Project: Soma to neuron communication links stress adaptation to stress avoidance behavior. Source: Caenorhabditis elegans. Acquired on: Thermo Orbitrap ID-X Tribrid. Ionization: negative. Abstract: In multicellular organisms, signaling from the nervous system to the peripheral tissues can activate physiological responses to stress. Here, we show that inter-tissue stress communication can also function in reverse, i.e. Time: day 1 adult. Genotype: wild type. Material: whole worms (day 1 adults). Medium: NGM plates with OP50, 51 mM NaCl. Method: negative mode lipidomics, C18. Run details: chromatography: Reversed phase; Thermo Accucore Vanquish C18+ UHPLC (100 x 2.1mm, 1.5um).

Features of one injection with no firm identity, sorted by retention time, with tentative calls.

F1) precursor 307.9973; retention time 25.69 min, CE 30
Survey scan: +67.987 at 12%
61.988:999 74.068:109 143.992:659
Likely salt cluster ion: C6H9NO9Na3-.

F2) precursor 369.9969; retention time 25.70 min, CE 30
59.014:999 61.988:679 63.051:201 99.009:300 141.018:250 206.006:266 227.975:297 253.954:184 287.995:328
Likely magnesium adduct ion: MgC16H9NO6Cl-. The spectrum may be mixed.

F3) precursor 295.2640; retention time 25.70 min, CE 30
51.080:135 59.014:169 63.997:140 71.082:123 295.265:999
Ion formula probably C19H35O2-. This scan alone may not settle the call. The spectrum may be mixed.

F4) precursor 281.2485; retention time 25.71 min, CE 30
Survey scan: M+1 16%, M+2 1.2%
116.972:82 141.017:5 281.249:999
Ion formula probably C18H33O2-. This scan alone may not settle the call.

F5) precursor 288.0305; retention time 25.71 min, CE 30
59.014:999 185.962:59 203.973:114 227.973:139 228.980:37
Candidate ion formulas, none certain: C7H15NO7PS- (91% of fragment height). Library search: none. The spectrum may be mixed.

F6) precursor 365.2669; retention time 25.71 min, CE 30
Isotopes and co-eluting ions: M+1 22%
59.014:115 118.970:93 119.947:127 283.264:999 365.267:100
Ion formula probably C20H38NaO4-. This ion alone may not settle the call.
Peaks:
365.267 C20H38NaO4- (precursor)
283.264 C18H35O2- (C2H3NaO2 lost)
59.014 C2H3O2-

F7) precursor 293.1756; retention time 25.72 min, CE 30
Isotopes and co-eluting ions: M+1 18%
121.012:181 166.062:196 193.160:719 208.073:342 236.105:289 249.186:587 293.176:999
Likely formula C17H26O4 ([M-H]-, ion C17H25O4-).
Peaks:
293.176 C17H25O4- (precursor)
249.186 C16H25O2- (CO2 lost)
236.105 C13H16O4-•
193.160 C13H21O-

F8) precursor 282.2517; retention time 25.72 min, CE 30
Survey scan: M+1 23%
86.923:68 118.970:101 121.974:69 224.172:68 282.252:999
Ion formula probably C18H33O2-. What was isolated is the M+1 isotope of that ion.
